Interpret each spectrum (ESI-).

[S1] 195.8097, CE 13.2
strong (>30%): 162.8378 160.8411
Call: Reads as inorganic or metal-containing ion. (p = 0.80). RT 2.9 min.

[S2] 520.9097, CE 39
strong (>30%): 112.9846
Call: Probably not a sample metabolite as such: salt cluster ion, C8O8F12Na3-. (p = 0.68). RT 0.8 min.

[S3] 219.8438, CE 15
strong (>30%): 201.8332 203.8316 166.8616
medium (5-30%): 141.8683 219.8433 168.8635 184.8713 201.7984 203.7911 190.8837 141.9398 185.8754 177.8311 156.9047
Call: Reads as inorganic or metal-containing ion. (p = 0.80). RT 2.2 min.

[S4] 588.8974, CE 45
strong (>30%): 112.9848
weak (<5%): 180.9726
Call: Reads as inorganic or metal-containing ion. (p = 0.80). RT 1.0 min.

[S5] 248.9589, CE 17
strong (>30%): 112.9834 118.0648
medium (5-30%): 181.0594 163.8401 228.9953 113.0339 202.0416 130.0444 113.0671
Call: No confident formula. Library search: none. RT 1.1 min.

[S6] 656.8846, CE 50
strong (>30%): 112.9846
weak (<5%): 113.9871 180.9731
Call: Reads as inorganic or metal-containing ion. (p = 0.80). RT 0.8 min.

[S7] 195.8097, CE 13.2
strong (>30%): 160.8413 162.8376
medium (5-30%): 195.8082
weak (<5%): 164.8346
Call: Reads as inorganic or metal-containing ion. (p = 0.80). RT 3.3 min.

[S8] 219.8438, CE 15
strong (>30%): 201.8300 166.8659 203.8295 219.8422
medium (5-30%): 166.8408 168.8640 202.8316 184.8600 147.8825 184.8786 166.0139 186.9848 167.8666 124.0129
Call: Reads as inorganic or metal-containing ion. (p = 0.80). RT 1.6 min.

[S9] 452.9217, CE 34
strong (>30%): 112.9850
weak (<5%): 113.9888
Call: Probably not a sample metabolite as such: salt cluster ion, C7H3O10F6Na4-. (p = 0.93). RT 0.9 min.

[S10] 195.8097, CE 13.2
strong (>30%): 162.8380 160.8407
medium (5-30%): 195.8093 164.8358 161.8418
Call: Reads as inorganic or metal-containing ion. (p = 0.80). RT 3.9 min.

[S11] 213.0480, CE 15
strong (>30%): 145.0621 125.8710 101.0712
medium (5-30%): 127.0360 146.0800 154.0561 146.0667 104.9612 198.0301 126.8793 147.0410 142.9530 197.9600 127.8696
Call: Composition C6H10N2NaO5-; not identified further. This ion alone may not settle the call. RT 1.3 min.

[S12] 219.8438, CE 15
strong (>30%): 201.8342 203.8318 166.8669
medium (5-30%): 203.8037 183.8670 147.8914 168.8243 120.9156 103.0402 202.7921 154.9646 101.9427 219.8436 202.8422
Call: Reads as inorganic or metal-containing ion. (p = 0.80). RT 2.4 min.

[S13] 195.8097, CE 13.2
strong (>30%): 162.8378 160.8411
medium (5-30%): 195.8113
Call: Reads as inorganic or metal-containing ion. (p = 0.80). RT 4.3 min.

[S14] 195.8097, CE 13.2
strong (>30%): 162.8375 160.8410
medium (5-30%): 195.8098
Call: Reads as inorganic or metal-containing ion. (p = 0.80). RT 2.0 min.

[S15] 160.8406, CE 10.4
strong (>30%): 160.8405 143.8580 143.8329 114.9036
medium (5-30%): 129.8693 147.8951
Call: Reads as inorganic or metal-containing ion. This scan alone may not settle the call. (p = 0.77). RT 3.7 min.

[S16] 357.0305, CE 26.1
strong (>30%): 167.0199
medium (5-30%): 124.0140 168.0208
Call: Best ion formula, uncertain: C10H6N8NaO6-. This ion alone may not settle the call. (p = 0.82). RT 1.6 min.
Annotated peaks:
  124.0140 C4H2N3O2-
  167.0199 C5H3N4O3- loss of C5H3N4NaO3

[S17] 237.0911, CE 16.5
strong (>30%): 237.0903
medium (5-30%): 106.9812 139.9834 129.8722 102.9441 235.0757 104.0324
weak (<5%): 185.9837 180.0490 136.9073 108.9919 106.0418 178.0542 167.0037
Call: Best ion formula, uncertain: C8H17N2O4S-. This scan alone may not settle the call. RT 1.2 min.

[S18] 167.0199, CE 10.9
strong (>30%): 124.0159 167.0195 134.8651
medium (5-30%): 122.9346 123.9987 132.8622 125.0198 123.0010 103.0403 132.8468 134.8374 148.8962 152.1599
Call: Best ion formula, uncertain: C5H3N4O3-. Some main peaks are unassigned, so the spectrum may be mixed. RT 2.0 min.

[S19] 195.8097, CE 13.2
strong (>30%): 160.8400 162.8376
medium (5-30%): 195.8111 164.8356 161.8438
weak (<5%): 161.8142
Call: Reads as inorganic or metal-containing ion. (p = 0.80). RT 3.5 min.

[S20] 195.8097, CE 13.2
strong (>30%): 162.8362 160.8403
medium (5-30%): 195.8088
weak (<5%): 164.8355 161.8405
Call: Reads as inorganic or metal-containing ion. (p = 0.80). RT 2.5 min.

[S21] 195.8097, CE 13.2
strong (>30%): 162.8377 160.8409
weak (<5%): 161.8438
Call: Reads as inorganic or metal-containing ion. (p = 0.80). RT 2.7 min.

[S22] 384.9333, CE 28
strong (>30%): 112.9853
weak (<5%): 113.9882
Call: Probably not a sample metabolite as such: salt cluster ion, C6O6F9Na2-. (p = 0.94). RT 0.9 min.

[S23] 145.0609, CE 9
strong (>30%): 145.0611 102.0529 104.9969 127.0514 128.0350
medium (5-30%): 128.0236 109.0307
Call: Composition C5H9N2O3-; not identified further. This scan alone may not settle the call. RT 1.2 min.

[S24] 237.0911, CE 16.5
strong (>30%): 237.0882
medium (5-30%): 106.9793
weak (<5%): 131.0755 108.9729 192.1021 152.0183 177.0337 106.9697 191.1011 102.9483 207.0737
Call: Best ion formula, uncertain: C8H17N2O4S-. This scan alone may not settle the call. RT 1.0 min.

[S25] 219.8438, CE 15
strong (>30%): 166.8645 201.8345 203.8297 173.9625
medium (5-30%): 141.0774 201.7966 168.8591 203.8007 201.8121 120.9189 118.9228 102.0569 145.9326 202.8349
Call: Reads as inorganic or metal-containing ion. This scan alone may not settle the call. (p = 0.78). RT 1.8 min.

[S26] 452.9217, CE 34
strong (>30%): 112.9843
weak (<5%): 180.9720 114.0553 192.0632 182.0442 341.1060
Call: Probably not a sample metabolite as such: salt cluster ion, C7H3O10F6Na4-. (p = 0.93). RT 1.1 min.

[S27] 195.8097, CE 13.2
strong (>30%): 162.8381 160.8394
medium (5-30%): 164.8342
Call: Reads as inorganic or metal-containing ion. (p = 0.80). RT 2.1 min.

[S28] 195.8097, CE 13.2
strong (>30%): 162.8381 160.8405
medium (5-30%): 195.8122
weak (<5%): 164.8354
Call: Reads as inorganic or metal-containing ion. (p = 0.80). RT 0.5 min.

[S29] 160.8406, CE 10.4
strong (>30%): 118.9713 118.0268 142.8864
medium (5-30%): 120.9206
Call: Reads as inorganic or metal-containing ion. This scan alone may not settle the call. (p = 0.76). RT 3.5 min.

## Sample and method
Species: Homo sapiens
Instrument: Agilent 6550 QTOF
Run details: method: HILIC negative mode; material: follicular fluid; sample source: Follicular fluid; fertility status: Control
Study: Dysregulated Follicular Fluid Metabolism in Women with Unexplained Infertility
